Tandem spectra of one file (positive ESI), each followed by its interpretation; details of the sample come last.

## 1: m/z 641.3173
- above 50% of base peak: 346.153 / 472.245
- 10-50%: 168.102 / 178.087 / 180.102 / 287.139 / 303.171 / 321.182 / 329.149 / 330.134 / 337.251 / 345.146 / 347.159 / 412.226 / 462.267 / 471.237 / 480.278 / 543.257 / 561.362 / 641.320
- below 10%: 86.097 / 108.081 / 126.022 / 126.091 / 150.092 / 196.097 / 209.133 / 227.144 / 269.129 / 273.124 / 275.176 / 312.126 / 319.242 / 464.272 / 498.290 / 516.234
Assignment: Losses from the precursor: SO3 to 561.362. By mass alone: 150.092 C9H12NO+, 126.091 C7H12NO+, 86.097 C5H12N+. Retention 2.8 min.

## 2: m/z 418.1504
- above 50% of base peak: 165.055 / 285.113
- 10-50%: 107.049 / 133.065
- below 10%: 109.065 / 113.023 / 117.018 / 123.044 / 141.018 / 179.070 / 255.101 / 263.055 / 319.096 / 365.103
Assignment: Candidate ion formulas, none certain: C21H24NO8+ (score 0.89, explains 100%). Under C21H24NO8+: assigned ions: 285.113 C17H17O4+, 263.055 C13H11O6+, 165.055 C9H9O3+, 133.065 C9H9O+, 117.018 C4H5O4+, 107.049 C7H7O+. Retention 2.9 min.

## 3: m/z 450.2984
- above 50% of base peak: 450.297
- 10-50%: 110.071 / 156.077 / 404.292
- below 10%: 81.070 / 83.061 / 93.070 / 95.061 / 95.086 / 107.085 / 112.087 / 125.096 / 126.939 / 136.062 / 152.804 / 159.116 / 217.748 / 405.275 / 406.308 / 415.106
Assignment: C24H40N3O5+; most likely C24H39N3O5 as [M+H]+. No structure assigned. Retention 2.9 min.
Peak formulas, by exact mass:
81.070: C6H9+
83.061: C4H7N2+
93.070: C7H9+
95.061: C5H7N2+
95.086: C7H11+
107.085: C8H11+
110.071: C5H8N3+
112.087: C5H10N3+
125.096: C8H13O+
156.077: C6H10N3O2+
159.116: C12H15+
404.292: C23H38N3O3+ loss of CH2O2
405.275: C23H37N2O4+ loss of CH3NO
406.308: C23H40N3O3+ loss of CO2
450.297: C24H40N3O5+ precursor

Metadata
Organism or sample type: Mus musculus
Acquired on: Q Exactive
Preparation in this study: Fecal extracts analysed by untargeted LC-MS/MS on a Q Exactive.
Medium: normal chow diet
Material: feces
Treatment: BSH active (BSH+)
Title: BSH diet mouse fecal QE
Repository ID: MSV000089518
